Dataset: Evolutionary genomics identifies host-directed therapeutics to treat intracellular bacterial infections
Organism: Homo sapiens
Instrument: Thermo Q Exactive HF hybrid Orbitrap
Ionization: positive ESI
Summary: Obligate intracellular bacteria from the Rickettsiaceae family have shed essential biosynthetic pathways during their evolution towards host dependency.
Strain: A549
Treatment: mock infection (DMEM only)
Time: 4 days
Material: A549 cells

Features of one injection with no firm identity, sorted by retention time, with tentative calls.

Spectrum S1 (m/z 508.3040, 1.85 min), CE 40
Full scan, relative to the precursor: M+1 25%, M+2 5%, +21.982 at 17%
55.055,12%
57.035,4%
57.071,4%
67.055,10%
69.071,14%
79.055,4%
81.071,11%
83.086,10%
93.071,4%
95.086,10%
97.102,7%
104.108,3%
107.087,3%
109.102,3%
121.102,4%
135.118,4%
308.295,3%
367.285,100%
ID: The ion is C24H47NO8P+.

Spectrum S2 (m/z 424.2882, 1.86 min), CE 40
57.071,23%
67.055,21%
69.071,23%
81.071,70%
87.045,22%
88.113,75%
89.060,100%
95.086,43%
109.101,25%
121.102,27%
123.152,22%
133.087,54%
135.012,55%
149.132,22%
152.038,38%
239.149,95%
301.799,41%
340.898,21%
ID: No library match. Formula: undetermined. Small ions: 133.087 C6H13O3+, 95.086 C7H11+, 89.060 C4H9O2+, 88.113 C5H14N+, 81.071 C6H9+. Commonly read as 133.087 (polyethylene glycol unit), 89.060 (polyethylene glycol unit), though other structures fit. The spectrum may be mixed.

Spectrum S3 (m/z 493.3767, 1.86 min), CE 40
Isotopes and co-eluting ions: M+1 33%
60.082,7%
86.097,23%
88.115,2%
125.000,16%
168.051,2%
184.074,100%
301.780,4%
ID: Tentative composition C25H54N2O5P+.
Ranked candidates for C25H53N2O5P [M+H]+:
- CCCCCCCCCCCCCCCCCC(=O)NCCOP(=O)([O-])OCC[N+](C)(C)C, p=0.26
- CCCCCCCCCCCCCC(=O)NC(CCCC)COP(=O)([O-])OCC[N+](C)(C)C, p=0.10
- none of these, p=0.64
